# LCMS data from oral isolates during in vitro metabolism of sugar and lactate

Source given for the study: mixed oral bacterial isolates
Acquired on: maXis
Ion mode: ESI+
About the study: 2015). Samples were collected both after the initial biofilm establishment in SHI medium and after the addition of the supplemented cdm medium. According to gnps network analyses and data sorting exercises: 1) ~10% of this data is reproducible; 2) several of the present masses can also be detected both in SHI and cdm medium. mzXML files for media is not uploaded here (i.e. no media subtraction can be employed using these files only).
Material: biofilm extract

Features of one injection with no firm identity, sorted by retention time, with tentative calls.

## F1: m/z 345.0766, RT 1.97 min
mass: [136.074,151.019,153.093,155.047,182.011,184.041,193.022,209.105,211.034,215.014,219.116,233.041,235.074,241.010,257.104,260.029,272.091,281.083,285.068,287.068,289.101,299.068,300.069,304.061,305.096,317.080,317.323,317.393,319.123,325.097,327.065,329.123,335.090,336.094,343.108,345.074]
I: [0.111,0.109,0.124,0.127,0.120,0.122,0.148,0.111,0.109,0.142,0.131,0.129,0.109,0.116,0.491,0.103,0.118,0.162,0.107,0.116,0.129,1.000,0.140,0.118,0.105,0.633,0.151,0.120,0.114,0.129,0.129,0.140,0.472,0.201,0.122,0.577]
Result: Neutral losses: H2O to 327.065, CO to 317.080, CH2O2 to 299.068. Tentative formulas, best first: C13H17N2O7S+ (64% of fragment height). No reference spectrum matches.

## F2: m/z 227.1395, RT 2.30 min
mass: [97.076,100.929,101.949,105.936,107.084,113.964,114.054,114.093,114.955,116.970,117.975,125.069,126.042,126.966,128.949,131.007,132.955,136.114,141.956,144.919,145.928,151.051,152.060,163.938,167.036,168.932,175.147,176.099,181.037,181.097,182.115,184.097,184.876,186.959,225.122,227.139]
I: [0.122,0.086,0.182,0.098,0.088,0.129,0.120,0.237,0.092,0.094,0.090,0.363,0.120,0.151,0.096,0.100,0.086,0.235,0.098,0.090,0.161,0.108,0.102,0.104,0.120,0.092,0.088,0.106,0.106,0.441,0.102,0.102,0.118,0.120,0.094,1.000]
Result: Ion formula probably C11H19N2O3+. A better scan would help confirm this.

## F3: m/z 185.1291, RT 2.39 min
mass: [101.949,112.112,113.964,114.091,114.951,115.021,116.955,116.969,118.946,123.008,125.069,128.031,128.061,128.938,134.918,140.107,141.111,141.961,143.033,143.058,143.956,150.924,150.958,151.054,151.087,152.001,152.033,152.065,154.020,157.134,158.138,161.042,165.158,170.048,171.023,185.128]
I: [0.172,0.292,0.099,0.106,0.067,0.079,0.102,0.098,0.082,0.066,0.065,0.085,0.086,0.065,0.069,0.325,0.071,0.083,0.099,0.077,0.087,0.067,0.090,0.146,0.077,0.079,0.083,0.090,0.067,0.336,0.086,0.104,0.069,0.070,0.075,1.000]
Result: Likely formula C9H16N2O2 ([M+H]+, ion C9H17N2O2+).

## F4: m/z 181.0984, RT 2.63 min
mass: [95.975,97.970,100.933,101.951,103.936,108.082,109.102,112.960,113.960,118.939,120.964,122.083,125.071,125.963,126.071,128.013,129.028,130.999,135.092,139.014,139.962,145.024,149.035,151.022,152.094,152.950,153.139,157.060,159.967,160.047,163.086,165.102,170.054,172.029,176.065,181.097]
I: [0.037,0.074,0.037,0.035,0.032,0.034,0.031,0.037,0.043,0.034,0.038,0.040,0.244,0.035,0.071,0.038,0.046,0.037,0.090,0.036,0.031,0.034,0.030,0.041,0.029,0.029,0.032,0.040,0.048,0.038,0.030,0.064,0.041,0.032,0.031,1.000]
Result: Ion formula probably C9H13N2O2+.

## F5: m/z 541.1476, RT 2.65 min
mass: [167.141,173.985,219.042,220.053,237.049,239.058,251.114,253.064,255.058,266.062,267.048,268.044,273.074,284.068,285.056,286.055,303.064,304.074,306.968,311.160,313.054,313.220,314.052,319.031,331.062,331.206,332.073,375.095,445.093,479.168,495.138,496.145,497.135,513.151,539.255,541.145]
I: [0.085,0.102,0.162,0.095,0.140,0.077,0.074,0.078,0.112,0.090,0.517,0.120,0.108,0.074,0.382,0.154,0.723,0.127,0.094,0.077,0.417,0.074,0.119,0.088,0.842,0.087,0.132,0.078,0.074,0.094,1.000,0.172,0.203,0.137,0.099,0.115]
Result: Neutral losses: CO to 513.151, CH2O2 to 495.138. Tentative formulas, best first: C26H25N2O11+ (94% of fragment height); C27H29N2O6S2+ (97% of fragment height). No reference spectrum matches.

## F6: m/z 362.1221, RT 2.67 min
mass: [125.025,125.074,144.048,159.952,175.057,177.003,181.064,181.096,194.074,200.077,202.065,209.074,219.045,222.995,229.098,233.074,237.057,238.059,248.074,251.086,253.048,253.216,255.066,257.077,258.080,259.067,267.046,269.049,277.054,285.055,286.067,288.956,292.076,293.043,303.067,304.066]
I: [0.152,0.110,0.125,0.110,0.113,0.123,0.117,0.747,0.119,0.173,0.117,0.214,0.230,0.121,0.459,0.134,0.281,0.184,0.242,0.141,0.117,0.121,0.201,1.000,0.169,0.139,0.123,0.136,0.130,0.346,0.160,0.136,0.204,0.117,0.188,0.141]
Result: Tentative formulas, best first: C13H20N3O9+ (93% of fragment height). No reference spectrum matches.

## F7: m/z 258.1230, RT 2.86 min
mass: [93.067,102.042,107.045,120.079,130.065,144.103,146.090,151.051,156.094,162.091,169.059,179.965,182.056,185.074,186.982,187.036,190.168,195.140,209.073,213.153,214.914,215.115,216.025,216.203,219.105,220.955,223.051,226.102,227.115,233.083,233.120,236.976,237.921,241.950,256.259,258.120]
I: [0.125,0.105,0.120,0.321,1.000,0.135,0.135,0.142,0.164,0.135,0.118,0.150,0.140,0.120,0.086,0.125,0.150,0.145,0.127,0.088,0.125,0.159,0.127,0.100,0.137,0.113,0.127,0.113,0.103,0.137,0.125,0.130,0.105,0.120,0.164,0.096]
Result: Ion formula probably C14H16N3O2+. A better scan would help confirm this. Some main peaks are unassigned, so the spectrum may be mixed.

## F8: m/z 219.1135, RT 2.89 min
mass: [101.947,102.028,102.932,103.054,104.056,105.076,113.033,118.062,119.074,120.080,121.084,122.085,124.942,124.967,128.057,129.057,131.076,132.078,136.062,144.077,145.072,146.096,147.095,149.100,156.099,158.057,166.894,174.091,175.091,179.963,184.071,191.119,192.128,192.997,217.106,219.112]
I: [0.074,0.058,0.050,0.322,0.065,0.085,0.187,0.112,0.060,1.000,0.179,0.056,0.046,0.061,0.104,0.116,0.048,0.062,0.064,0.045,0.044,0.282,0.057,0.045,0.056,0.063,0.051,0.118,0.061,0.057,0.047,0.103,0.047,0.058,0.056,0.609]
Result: Ion formula probably C12H15N2O2+.
Peak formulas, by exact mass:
191.119 C11H15N2O+
174.091 C11H12NO+
146.096 C10H12N+
120.080 C8H10N+
113.033 C4H5N2O2+
103.054 C8H7+

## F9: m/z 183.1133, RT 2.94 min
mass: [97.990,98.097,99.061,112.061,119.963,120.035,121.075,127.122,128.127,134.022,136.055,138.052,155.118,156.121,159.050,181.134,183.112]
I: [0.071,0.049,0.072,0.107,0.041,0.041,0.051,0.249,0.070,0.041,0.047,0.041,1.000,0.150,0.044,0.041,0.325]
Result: Ion formula probably C9H15N2O2+.
Peak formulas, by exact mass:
183.112 precursor
155.118 C8H15N2O+
127.122 C7H15N2+
121.075 C7H9N2+
98.097 C6H12N+

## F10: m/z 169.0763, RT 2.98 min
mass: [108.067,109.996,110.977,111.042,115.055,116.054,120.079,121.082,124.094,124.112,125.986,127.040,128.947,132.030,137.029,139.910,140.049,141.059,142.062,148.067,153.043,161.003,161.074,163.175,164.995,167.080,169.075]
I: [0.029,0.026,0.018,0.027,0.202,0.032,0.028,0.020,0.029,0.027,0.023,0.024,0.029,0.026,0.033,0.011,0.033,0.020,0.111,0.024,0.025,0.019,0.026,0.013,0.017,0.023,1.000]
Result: Likely formula C11H8N2 ([M+H]+, ion C11H9N2+).

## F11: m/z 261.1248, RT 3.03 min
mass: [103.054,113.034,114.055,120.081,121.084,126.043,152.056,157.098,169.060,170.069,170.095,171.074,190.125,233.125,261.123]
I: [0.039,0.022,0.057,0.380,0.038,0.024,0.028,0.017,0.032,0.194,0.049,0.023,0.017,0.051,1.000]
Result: Ion formula C14H17N2O3+; adduct and structure open. A better scan would help confirm this.
Peak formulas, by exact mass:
261.123 precursor
233.125 C13H17N2O2+
170.095 C12H12N+
169.060 C7H9N2O3+
157.098 C7H13N2O2+
120.081 C8H10N+
114.055 C5H8NO2+
113.034 C4H5N2O2+
103.054 C8H7+

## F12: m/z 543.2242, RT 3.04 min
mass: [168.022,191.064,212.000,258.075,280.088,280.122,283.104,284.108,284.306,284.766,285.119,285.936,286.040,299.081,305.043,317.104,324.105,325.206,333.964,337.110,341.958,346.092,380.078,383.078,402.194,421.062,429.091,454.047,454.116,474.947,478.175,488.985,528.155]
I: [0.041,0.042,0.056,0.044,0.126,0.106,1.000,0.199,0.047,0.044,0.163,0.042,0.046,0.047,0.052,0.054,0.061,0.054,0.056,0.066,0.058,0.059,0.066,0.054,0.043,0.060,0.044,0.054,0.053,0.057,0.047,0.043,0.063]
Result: Ion formula C28H32N4NaO6+; adduct and structure open. A better scan would help confirm this.
Peak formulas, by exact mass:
383.078 C19H12N4NaO4+

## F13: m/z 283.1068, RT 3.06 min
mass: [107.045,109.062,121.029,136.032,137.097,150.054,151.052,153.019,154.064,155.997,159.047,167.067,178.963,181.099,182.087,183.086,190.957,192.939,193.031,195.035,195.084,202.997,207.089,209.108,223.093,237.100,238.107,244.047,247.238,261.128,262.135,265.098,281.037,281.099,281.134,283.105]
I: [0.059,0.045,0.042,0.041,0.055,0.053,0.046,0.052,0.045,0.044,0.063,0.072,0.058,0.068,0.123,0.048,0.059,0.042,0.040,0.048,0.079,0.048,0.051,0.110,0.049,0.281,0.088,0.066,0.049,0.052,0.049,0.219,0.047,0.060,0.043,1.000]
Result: Ion formula probably C16H15N2O3+. A better scan would help confirm this.

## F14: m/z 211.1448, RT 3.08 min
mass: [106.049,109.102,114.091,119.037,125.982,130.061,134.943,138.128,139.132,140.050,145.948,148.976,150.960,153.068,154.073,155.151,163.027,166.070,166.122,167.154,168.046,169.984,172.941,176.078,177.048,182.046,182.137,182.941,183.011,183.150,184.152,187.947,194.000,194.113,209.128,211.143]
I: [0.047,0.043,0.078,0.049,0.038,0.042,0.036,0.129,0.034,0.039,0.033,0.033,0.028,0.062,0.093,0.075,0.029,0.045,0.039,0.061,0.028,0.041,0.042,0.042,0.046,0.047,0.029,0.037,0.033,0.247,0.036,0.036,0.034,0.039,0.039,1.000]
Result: Likely Cyclo(proline-leucine), CC(C)CC1NC(=O)C2CCCN2C1=O or a close isomer (C11H18N2O2, [M+H]+).

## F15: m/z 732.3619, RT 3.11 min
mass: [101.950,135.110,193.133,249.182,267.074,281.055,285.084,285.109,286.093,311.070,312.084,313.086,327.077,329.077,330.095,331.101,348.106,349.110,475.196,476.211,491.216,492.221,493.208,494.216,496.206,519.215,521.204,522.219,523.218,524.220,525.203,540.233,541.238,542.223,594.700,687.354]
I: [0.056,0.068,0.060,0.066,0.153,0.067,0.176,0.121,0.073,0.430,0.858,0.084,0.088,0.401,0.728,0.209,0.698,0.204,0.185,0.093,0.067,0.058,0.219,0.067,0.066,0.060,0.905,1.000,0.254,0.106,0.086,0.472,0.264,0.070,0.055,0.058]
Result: Tentative formulas, best first: C38H54NO13+ (100% of fragment height). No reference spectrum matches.

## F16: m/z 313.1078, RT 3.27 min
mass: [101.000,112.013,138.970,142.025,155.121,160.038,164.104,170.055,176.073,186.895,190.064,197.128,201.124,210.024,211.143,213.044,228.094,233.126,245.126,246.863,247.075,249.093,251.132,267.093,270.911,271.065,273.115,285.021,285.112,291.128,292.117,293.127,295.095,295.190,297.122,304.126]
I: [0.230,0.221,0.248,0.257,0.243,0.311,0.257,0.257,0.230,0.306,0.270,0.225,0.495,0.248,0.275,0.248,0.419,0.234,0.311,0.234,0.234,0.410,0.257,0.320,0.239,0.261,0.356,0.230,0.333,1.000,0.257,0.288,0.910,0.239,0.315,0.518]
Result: Ion formula probably C18H17O5+. A better scan would help confirm this. Some main peaks are unassigned, so the spectrum may be mixed.
